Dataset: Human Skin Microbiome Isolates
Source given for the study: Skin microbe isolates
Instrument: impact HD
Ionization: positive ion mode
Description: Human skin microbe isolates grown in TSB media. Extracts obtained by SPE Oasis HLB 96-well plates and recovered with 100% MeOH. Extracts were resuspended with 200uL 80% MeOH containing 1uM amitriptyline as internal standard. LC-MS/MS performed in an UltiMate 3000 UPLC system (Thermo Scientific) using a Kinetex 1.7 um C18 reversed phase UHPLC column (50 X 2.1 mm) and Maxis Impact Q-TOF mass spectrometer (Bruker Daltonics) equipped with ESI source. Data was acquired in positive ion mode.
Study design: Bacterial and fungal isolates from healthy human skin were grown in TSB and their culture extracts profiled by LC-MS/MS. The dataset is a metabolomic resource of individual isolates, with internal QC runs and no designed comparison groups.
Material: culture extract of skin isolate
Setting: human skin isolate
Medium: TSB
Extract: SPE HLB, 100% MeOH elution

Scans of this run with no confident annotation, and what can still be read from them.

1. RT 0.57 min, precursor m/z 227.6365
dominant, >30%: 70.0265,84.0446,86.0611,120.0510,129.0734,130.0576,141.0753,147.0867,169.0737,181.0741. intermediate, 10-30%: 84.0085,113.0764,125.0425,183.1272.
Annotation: No formula scored well. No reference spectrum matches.

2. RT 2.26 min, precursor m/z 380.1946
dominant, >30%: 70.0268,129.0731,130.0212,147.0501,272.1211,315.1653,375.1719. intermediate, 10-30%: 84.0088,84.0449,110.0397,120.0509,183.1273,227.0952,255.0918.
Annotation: Fragments with one fitting formula: 84.0449 C4H6NO+. Commonly read as 84.0449 (glutamate or glutamine fragment), though other structures fit. No formula scored well. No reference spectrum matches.

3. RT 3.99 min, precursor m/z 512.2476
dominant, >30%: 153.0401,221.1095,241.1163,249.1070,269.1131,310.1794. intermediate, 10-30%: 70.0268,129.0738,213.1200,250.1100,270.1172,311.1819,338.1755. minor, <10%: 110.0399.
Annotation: No formula scored well. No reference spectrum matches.

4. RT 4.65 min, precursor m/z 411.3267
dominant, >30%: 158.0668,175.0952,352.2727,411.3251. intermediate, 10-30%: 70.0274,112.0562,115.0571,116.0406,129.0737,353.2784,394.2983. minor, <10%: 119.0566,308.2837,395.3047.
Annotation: Mass differences fit NH3 to 394.2983. No formula scored well. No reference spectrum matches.

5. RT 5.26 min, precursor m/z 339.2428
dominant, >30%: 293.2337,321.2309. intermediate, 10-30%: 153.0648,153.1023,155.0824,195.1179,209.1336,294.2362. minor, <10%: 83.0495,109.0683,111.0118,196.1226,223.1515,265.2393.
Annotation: Mass differences fit H2O to 321.2309. Fragments with one fitting formula: 153.1023 C8H13N2O+, 83.0495 C5H7O+. No formula scored well. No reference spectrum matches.

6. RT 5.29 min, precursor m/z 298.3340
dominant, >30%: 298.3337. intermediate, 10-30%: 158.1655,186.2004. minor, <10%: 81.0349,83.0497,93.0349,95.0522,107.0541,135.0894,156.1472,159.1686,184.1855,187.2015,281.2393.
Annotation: Fragments with one fitting formula: 83.0497 C5H7O+. No formula scored well. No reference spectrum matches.

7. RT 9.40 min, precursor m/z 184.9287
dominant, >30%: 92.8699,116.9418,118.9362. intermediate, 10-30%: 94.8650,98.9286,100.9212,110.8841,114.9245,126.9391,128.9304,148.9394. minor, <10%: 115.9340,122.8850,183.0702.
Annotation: Likely inorganic or metal-containing ion. (p = 0.80)
